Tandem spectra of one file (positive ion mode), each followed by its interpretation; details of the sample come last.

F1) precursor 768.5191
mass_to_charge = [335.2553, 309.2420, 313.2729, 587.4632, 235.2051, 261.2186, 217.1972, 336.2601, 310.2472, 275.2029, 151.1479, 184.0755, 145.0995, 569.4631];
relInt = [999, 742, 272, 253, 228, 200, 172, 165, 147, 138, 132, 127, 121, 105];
label = ["C21H35O3+", "C19H33O3+", "C19H37O3+", "", "C16H27O+", "C18H29O+", "C16H25+", "", "", "C18H27O2+", "C11H19+", "C12H10NO+", "C11H13+", ""]
Ion C42H75NO9P+, likely [M+H]+ of C42H74NO9P; structure open. It comes off at 651 s.

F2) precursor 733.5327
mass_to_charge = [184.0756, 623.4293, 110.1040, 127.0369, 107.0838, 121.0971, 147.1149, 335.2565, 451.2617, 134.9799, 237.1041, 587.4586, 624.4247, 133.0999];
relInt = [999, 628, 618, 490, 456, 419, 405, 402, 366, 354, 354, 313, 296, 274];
label = ["C12H10NO+", "", "", "", "C8H11+", "C4H13N2O2+", "C11H15+", "", "C25H40O5P+", "", "", "", "", "C10H13+"]
Tentatively the lipid SM 37:7;O2 (C42H73N2O6P, [M+H]+). A better scan would help confirm this. It comes off at 723 s.

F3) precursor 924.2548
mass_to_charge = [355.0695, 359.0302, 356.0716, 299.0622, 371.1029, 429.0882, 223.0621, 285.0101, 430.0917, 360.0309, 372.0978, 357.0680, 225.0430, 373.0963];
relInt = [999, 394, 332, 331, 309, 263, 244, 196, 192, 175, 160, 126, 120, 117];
Likely siloxane background ion. It comes off at 900 s.

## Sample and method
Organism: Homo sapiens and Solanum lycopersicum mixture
Acquired on: maXis
Material: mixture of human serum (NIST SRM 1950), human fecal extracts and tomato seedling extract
Extract: 70/30 methanol/water, SPE Oasis HLB
Serum percent: 0
Title: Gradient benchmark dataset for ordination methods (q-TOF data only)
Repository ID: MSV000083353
